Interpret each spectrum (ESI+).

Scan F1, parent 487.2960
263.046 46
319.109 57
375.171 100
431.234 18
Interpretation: Precursor loses C4H8 to 431.234. [M+H]+ of C29H43O4P; best candidate, uncertain: CC(C)(C)c1cc2c(c(C(C)(C)C)c1)OP(=O)(O)Oc1c(cc(C(C)(C)C)cc1C(C)(C)C)C2. Likely class: Organic phosphoric acids and derivatives. Retention time: 365 s.
Candidates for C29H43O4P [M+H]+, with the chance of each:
CC(C)(C)c1cc2c(c(C(C)(C)C)c1)OP(=O)(O)Oc1c(cc(C(C)(C)C)cc1C(C)(C)C)C2 0.54
CC(C)(C)c1ccc2c(C(C)(C)C)c1Cc1c(C(C)(C)C)ccc(c1C(C)(C)C)OP(=O)(O)O2 0.04
COP1(=O)Oc2c(cc(C(C)(C)C)cc2C(C)(C)C)-c2cc(C(C)(C)C)cc(C(C)(C)C)c2O1 0.04
CC(C)(C)c1cc2c(c(C(C)(C)C)c1)Cc1c(cc(C(C)(C)C)cc1C(C)(C)C)OP(=O)(O)O2 0.04
none of these 0.34

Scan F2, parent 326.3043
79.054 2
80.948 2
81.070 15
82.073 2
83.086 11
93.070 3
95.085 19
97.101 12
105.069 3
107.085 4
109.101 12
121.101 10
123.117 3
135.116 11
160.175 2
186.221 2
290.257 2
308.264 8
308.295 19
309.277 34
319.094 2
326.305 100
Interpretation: Precursor loses NH3 to 309.277, H2O to 308.295. Fragments: 309.277 C20H37O2+, 308.295 C20H38NO+, 109.101 C8H13+, 97.101 C7H13+, 95.085 C7H11+, 81.070 C6H9+. A weak lead: NAE 18:1, C20H39NO2, [M+H]+. Retention time: 365 s.

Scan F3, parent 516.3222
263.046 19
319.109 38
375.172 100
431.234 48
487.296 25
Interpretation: Tentative composition C32H42N3O3+. A better scan would help confirm this. Retention time: 365 s.

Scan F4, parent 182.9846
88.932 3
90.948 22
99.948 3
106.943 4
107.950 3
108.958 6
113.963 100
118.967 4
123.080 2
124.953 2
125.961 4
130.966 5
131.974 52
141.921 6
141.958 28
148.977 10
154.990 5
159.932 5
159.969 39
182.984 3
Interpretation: Reads as iron adduct ion (FeC5H7N2O2+). Retention time: 366 s.

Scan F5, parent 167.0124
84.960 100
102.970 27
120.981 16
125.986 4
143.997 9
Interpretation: Reads as inorganic or metal-containing ion. Retention time: 367 s.

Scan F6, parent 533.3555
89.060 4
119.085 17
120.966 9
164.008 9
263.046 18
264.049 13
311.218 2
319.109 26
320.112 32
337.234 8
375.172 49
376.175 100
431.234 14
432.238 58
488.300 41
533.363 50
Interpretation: Precursor loses C2H7N to 488.300. Fragments with one fitting formula: 119.085 C9H11+. No formula scored well. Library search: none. Retention time: 367 s.

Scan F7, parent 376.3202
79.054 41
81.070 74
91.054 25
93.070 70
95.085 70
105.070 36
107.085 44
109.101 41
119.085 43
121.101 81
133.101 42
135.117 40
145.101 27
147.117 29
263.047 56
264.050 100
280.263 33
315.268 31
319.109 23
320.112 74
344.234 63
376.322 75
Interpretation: Assigned ions: 121.101 C9H13+, 95.085 C7H11+, 93.070 C7H9+, 81.070 C6H9+. The ion is C24H42NO2+. Retention time: 367 s.

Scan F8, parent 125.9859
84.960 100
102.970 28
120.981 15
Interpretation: Reads as calcium adduct ion (CaC3H4NO2+). Retention time: 367 s.

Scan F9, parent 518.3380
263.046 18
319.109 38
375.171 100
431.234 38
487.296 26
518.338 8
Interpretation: Precursor loses CH5N to 487.296. Candidate ion formulas, none certain: C30H49NO4P+ (score 0.37, explains 100%). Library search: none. Retention time: 376 s.

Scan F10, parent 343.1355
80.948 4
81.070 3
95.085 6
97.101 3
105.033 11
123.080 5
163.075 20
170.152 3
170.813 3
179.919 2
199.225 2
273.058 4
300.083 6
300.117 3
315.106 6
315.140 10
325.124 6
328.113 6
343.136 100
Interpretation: Precursor loses CO to 315.140. Fragment formulas: 315.140 C13H24NaO7+, 163.075 C10H11O2+, 105.033 C7H5O+. Tentative composition C14H24NaO8+. Retention time: 377 s.

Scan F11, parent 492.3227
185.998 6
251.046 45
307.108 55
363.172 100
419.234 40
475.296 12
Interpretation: Precursor loses NH3 to 475.296. [M+NH4]+ of C28H43O4P; best candidate, uncertain: bis(2,4-ditert-butylphenyl) hydrogen phosphate, CC(C)(C)c1ccc(OP(=O)(O)Oc2ccc(C(C)(C)C)cc2C(C)(C)C)c(C(C)(C)C)c1. Retention time: 379 s.
Candidates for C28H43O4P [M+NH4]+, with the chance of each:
bis(2,4-ditert-butylphenyl) hydrogen phosphate, CC(C)(C)c1ccc(OP(=O)(O)Oc2ccc(C(C)(C)C)cc2C(C)(C)C)c(C(C)(C)C)c1 0.64
bis(2,6-ditert-butylphenyl) hydrogen phosphate, CC(C)(C)c1cccc(C(C)(C)C)c1OP(=O)(O)Oc1c(C(C)(C)C)cccc1C(C)(C)C 0.04
bis(3,5-ditert-butylphenyl) hydrogen phosphate, CC(C)(C)c1cc(OP(=O)(O)Oc2cc(C(C)(C)C)cc(C(C)(C)C)c2)cc(C(C)(C)C)c1 0.03
none of these 0.29

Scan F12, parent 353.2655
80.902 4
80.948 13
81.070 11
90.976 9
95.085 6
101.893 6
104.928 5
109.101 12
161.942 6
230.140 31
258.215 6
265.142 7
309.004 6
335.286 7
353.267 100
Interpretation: The ion is C19H38NaO4+. A better scan would help confirm this. Retention time: 379 s.

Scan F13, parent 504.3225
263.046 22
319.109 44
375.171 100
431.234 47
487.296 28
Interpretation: Precursor loses NH3 to 487.296. [M+NH4]+ of C29H43O4P; best candidate, uncertain: CC(C)(C)c1cc2c(c(C(C)(C)C)c1)OP(=O)(O)Oc1c(cc(C(C)(C)C)cc1C(C)(C)C)C2. Retention time: 380 s.
Candidates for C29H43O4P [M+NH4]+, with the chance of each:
CC(C)(C)c1cc2c(c(C(C)(C)C)c1)OP(=O)(O)Oc1c(cc(C(C)(C)C)cc1C(C)(C)C)C2 0.63
none of these 0.37

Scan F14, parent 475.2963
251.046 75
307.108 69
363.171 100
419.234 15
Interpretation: Precursor loses C4H8 to 419.234. [M+H]+ of C28H43O4P; best candidate, uncertain: bis(2,4-ditert-butylphenyl) hydrogen phosphate, CC(C)(C)c1ccc(OP(=O)(O)Oc2ccc(C(C)(C)C)cc2C(C)(C)C)c(C(C)(C)C)c1. Retention time: 380 s.
Candidates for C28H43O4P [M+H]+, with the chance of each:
bis(2,4-ditert-butylphenyl) hydrogen phosphate, CC(C)(C)c1ccc(OP(=O)(O)Oc2ccc(C(C)(C)C)cc2C(C)(C)C)c(C(C)(C)C)c1 0.51
none of these 0.49

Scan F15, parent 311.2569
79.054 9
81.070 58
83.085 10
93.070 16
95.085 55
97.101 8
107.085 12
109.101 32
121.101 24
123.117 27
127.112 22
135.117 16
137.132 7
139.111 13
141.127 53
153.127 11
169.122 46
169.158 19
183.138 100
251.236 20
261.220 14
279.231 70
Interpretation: Precursor loses CH4O to 279.231, C2H4O2 to 251.236. Probably FA 18:2;O methyl ester, C19H34O3, as [M+H]+. Retention time: 382 s.

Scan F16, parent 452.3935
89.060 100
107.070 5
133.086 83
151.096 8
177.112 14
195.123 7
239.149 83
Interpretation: [M+NH4]+ of C24H50O6; probably CCCCCCCCCCCCCCOCCOCCOCCOCCOCCO or a near isomer. Retention time: 383 s.
Candidates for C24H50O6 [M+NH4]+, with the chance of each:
CCCCCCCCCCCCCCOCCOCCOCCOCCOCCO 0.75
none of these 0.25

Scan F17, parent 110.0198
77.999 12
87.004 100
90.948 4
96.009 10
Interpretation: Reads as magnesium adduct ion (MgC2H4N3O+). A better scan would help confirm this. Retention time: 384 s.

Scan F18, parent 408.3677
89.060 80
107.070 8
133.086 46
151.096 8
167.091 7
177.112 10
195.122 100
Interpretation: Fragments: 195.122 C8H19O5+, 107.070 C4H11O3+. Tentatively 2-[2-[2-(2-tetradecoxyethoxy)ethoxy]ethoxy]ethanol, CCCCCCCCCCCCCCOCCOCCOCCOCCO or a related isomer (C22H46O5, [M+NH4]+). Retention time: 384 s.
Candidates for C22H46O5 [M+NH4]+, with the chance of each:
2-[2-[2-(2-tetradecoxyethoxy)ethoxy]ethoxy]ethanol, CCCCCCCCCCCCCCOCCOCCOCCOCCO 0.64
none of these 0.36

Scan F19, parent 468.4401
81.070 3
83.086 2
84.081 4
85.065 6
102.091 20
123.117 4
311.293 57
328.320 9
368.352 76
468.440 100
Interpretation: [M+H]+ of C29H57NO3; probably CCCCCCCCCCCCCCCCCC(=O)OCCN1C(C)(C)CC(O)CC1(C)C or a near isomer. Likely class: Fatty Acyls. Retention time: 386 s.
Candidates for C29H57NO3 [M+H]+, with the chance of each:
CCCCCCCCCCCCCCCCCC(=O)OCCN1C(C)(C)CC(O)CC1(C)C 0.71
none of these 0.29

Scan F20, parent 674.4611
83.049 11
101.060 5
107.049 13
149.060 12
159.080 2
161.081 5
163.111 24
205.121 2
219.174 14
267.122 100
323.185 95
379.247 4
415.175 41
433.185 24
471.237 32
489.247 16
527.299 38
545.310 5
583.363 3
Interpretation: Likely CC(C)(C)c1cc(CCC(=O)OCC(CO)(CO)COC(=O)CCc2cc(C(C)(C)C)c(O)c(C(C)(C)C)c2)cc(C(C)(C)C)c1O (C39H60O8, [M+NH4]+). Retention time: 388 s.
Candidates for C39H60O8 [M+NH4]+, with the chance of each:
CC(C)(C)c1cc(CCC(=O)OCC(CO)(CO)COC(=O)CCc2cc(C(C)(C)C)c(O)c(C(C)(C)C)c2)cc(C(C)(C)C)c1O 0.77
none of these 0.23

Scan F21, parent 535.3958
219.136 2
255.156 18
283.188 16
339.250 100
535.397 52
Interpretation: Tentative composition C30H56NaO6+. A better scan would help confirm this. Retention time: 394 s.

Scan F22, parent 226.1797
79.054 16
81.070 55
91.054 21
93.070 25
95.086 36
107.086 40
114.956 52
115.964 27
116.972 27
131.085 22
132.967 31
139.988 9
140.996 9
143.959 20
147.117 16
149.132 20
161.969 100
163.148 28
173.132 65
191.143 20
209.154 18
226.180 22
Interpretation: Precursor loses NH3 to 209.154, H2O + NH3 to 191.143. Assigned ions: 173.132 C13H17+, 163.148 C12H19+, 107.086 C8H11+, 95.086 C7H11+, 93.070 C7H9+, 81.070 C6H9+. Tentative composition C13H24NO2+. Retention time: 399 s.

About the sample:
Organism: Homo sapiens
MS platform: Q Exactive
This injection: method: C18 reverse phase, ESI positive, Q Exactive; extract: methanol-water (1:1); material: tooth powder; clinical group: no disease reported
Title: phase2 1000 teeth
